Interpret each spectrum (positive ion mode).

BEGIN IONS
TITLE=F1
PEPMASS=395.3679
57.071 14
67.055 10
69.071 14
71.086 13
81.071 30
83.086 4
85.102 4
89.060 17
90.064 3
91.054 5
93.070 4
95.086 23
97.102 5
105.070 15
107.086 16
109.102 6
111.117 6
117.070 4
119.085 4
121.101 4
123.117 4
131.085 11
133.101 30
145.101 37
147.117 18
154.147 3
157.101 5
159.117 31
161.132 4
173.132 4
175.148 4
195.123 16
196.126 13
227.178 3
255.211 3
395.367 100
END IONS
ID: Ion C29H47+, likely [M+H-2H2O]+ of C29H50O2; structure open. Class: Steroids and steroid derivatives. Eluted at 449 s.
Peak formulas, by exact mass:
- m/z 57.071 C4H9+
- m/z 67.055 C5H7+
- m/z 69.071 C5H9+
- m/z 71.086 C5H11+
- m/z 81.071 C6H9+
- m/z 83.086 C6H11+
- m/z 85.102 C6H13+
- m/z 91.054 C7H7+
- m/z 93.070 C7H9+
- m/z 95.086 C7H11+
- m/z 97.102 C7H13+
- m/z 105.070 C8H9+
- m/z 107.086 C8H11+
- m/z 109.102 C8H13+
- m/z 111.117 C8H15+
- m/z 117.070 C9H9+
- m/z 119.085 C9H11+
- m/z 121.101 C9H13+
- m/z 123.117 C9H15+
- m/z 131.085 C10H11+
- m/z 133.101 C10H13+
- m/z 145.101 C11H13+
- m/z 147.117 C11H15+
- m/z 157.101 C12H13+
- m/z 159.117 C12H15+
- m/z 161.132 C12H17+
- m/z 173.132 C13H17+
- m/z 175.148 C13H19+
- m/z 255.211 C19H27+ loss of C10H20
- m/z 395.367 precursor

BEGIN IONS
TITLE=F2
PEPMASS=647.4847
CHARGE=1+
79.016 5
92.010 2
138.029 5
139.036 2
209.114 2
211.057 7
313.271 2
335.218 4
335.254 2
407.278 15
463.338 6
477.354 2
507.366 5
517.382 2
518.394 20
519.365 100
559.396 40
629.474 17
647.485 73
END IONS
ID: Ion C37H68NaO7+, likely [M+Na]+ of C37H68O7; structure open. Class: Fatty Acyls. Eluted at 449 s.
Peak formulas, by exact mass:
- m/z 79.016 C3H4NaO+
- m/z 211.057 C8H12NaO5+
- m/z 335.218 C18H32NaO4+
- m/z 463.338 C26H48NaO5+ loss of C11H20O2
- m/z 519.365 C29H52NaO6+ loss of C8H16O
- m/z 559.396 C32H56NaO6+ loss of C5H12O
- m/z 629.474 C37H66NaO6+ loss of H2O
- m/z 647.485 precursor
Structure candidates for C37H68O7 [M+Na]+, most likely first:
- Squamoxinone, CCCCCCCCCCCCC(O)C1CCC(C(O)CCCCCC(O)CCCCCCC2CC(CC(C)=O)C(=O)O2)O1 12%
- Dihydrobullatacin, CCCCCCCCCCC(O)C1CCC(C2CCC(C(O)CCCCCCCCCCC(O)CC3CC(C)OC3=O)O2)O1 7%
- CCCCCCCCCCCCCCC(O)C1CCC(C(O)CCCCC(O)CCCCCC2CC(CC(C)=O)C(=O)O2)O1 6%
- CCCCCCCCCCC(O)C1CCC(C2CCC(C(O)CCCCCCCCCCC3CC(CC(C)O)C(=O)O3)O2)O1 6%
- other 69%

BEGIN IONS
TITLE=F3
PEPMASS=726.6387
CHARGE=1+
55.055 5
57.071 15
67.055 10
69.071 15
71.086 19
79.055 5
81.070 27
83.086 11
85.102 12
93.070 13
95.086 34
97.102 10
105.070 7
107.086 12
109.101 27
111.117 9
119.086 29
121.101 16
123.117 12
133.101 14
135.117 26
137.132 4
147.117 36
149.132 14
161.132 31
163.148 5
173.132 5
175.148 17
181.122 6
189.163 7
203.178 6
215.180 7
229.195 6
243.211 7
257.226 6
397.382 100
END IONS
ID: Ion C47H84NO4+, likely [M+NH4]+ of C47H80O4; structure open. Class: Steroids and steroid derivatives. Eluted at 450 s.
Peak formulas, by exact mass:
- m/z 55.055 C4H7+
- m/z 57.071 C4H9+
- m/z 67.055 C5H7+
- m/z 69.071 C5H9+
- m/z 71.086 C5H11+
- m/z 79.055 C6H7+
- m/z 81.070 C6H9+
- m/z 83.086 C6H11+
- m/z 85.102 C6H13+
- m/z 93.070 C7H9+
- m/z 95.086 C7H11+
- m/z 97.102 C7H13+
- m/z 105.070 C8H9+
- m/z 107.086 C8H11+
- m/z 109.101 C8H13+
- m/z 111.117 C8H15+
- m/z 119.086 C9H11+
- m/z 121.101 C9H13+
- m/z 123.117 C9H15+
- m/z 133.101 C10H13+
- m/z 135.117 C10H15+
- m/z 137.132 C10H17+
- m/z 147.117 C11H15+
- m/z 149.132 C11H17+
- m/z 161.132 C12H17+
- m/z 163.148 C12H19+
- m/z 173.132 C13H17+
- m/z 175.148 C13H19+
- m/z 181.122 C11H17O2+
- m/z 189.163 C14H21+
- m/z 215.180 C16H23+
- m/z 229.195 C17H25+
- m/z 243.211 C18H27+
- m/z 257.226 C19H29+
- m/z 397.382 C29H49+

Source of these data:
Organism: Persicaria chinensis
Mass spectrometer: Q Exactive
Sample metadata: method: Q Exactive, reverse phase C18, ESI positive; material: leaves; extract: ethyl acetate (100%)
Title: sdiv ecometabolomics toydataset
Keywords: ecometabolomics
